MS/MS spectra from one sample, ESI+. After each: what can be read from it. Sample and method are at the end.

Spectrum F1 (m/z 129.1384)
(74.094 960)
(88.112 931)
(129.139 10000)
Ion formula C7H17N2+; adduct and structure open. A better scan would help confirm this. Eluted at 26 s.

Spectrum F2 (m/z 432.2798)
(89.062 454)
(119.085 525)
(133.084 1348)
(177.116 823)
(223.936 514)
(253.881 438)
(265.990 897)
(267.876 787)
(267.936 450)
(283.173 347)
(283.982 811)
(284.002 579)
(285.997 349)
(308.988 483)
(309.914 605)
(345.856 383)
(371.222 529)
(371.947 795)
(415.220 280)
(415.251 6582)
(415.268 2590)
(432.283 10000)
Ion formula probably C18H42NO10+. This spectrum alone may not be enough to confirm it. Eluted at 203 s.

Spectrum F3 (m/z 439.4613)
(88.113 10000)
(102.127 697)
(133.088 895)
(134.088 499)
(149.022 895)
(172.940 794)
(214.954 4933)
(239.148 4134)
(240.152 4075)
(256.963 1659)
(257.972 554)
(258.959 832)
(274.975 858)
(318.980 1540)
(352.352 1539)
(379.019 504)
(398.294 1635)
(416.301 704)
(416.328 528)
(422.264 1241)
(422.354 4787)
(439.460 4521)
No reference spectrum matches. No formula scored well. Fragments with one fitting formula: 102.127 C6H16N+, 88.113 C5H14N+. Eluted at 305 s.

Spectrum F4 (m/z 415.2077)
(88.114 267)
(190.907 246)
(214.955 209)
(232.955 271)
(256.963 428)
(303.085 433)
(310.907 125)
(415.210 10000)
Ion formula probably C22H32NaO6+. Eluted at 423 s.

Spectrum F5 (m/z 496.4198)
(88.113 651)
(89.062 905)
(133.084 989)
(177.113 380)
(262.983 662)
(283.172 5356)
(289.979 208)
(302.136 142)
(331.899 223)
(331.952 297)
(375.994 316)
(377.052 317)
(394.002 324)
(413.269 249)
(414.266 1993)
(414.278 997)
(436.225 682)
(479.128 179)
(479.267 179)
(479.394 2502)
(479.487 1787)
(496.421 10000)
Ion formula probably C26H58NO7+. Eluted at 444 s.

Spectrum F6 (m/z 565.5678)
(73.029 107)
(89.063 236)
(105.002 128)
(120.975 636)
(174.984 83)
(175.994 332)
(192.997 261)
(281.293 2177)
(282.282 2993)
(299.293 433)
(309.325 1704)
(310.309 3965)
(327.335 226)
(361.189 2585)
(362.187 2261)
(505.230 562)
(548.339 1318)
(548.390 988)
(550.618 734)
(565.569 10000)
Ion formula C36H73N2O2+; adduct and structure open. A better scan would help confirm this. Eluted at 466 s.

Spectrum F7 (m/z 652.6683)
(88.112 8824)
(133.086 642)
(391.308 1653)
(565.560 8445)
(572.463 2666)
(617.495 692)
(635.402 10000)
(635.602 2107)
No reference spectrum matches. No formula scored well. Fragments with one fitting formula: 133.086 C6H13O3+, 88.112 C5H14N+. Eluted at 468 s.

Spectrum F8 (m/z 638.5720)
(337.274 580) (C21H37O3+)
(339.290 1681) (C21H39O3+)
(341.307 756)
(603.534 10000) (C39H71O4+ (loss of H2O + NH3))
(621.545 277)
(638.569 1771) (C39H76NO5+ precursor)
Likely formula C39H72O5 ([M+NH4]+, ion C39H76NO5+). Eluted at 494 s.

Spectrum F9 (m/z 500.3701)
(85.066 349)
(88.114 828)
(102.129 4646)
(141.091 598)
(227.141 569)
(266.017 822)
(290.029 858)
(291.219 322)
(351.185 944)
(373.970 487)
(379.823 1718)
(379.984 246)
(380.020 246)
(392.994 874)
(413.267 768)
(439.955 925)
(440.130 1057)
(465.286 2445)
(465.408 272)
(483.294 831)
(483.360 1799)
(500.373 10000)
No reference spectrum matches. No formula scored well. Fragments with one fitting formula: 141.091 C8H13O2+, 102.129 C6H16N+, 85.066 C5H9O+. Eluted at 565 s.

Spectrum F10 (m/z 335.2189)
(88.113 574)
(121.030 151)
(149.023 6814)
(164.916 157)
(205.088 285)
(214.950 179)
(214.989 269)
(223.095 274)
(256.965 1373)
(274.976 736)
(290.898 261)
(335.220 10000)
Ion formula probably C18H32NaO4+. This spectrum alone may not be enough to confirm it. Eluted at 872 s.

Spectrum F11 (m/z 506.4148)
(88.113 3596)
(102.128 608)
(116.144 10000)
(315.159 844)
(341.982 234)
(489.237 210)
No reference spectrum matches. No formula scored well. Fragments with one fitting formula: 116.144 C7H18N+, 102.128 C6H16N+, 88.113 C5H14N+. Eluted at 877 s.

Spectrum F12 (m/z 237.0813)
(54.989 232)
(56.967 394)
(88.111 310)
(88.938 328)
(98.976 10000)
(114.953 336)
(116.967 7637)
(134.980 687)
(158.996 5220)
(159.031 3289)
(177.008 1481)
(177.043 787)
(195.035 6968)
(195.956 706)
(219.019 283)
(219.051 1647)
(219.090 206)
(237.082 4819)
Likely calcium adduct ion: CaC8H21O3S+. Eluted at 899 s.

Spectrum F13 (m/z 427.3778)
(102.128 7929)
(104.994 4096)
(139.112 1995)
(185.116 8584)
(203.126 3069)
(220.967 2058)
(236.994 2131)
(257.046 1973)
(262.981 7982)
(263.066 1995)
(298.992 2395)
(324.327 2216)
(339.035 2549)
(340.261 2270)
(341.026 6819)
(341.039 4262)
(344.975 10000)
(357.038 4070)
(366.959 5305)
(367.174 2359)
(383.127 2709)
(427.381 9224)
Ion formula probably C26H51O4+. Eluted at 938 s.

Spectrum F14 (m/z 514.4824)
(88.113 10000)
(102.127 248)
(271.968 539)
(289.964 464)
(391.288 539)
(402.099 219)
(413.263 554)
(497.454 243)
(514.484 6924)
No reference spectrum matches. Ranked ion formulas (unconfirmed): C31H64NO4+ (55% of fragment height). Fragments with one fitting formula: 88.113 C5H14N+. Eluted at 952 s.

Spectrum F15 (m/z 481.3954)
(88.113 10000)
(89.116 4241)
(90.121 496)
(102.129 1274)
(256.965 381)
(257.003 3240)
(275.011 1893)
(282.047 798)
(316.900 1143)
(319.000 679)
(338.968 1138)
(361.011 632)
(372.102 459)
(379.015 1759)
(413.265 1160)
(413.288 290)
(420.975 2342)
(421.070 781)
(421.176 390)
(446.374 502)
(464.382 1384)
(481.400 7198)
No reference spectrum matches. No formula scored well. Fragments with one fitting formula: 102.129 C6H16N+, 88.113 C5H14N+. Eluted at 962 s.

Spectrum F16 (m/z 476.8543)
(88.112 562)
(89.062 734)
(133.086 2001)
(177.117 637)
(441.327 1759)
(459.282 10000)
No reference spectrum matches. No formula scored well. Fragments with one fitting formula: 133.086 C6H13O3+, 88.112 C5H14N+. Possible markers: 133.086 (polyethylene glycol unit). Eluted at 1010 s.

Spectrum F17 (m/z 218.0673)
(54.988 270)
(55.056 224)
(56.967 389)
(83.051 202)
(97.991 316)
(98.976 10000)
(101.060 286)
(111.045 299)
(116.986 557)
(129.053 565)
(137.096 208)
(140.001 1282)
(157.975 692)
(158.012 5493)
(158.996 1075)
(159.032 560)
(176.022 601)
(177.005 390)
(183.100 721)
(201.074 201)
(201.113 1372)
Likely calcium adduct ion: CaC5H17NO4Na+. Eluted at 1035 s.

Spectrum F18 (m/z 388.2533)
(88.113 432)
(89.061 1737) (C4H9O2+)
(101.059 463) (C5H9O2+)
(102.127 336)
(111.047 943)
(129.055 2295) (C6H9O3+)
(133.085 2124) (C6H13O3+)
(147.067 868)
(177.112 953) (C8H17O4+)
(241.180 476) (C14H25O3+)
(259.189 617) (C14H27O4+)
(286.913 693)
(302.939 267)
(327.902 463)
(328.080 278)
(371.226 10000) (C16H35O9+ (loss of NH3))
(371.314 5518)
(388.253 9927) (C16H38NO9+ precursor)
Likely Octaethylene glycol, OCCOCCOCCOCCOCCOCCOCCOCCO or a close isomer (C16H34O9, [M+NH4]+). Eluted at 1057 s.
Possible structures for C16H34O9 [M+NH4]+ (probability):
Octaethylene glycol, OCCOCCOCCOCCOCCOCCOCCOCCO: 0.37
something else: 0.63

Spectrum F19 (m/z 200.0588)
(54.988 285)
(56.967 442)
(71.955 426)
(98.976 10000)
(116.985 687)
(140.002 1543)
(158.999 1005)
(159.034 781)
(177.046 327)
Likely calcium adduct ion: CaC7H14NO3+. Eluted at 1079 s.

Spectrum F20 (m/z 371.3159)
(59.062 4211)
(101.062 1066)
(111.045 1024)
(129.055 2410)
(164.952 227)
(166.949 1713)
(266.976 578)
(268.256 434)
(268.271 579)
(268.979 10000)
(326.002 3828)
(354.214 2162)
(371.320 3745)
Ion formula probably C22H43O4+. This spectrum alone may not be enough to confirm it. Eluted at 1109 s.

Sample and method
Run details: run type: pooled QC
Study: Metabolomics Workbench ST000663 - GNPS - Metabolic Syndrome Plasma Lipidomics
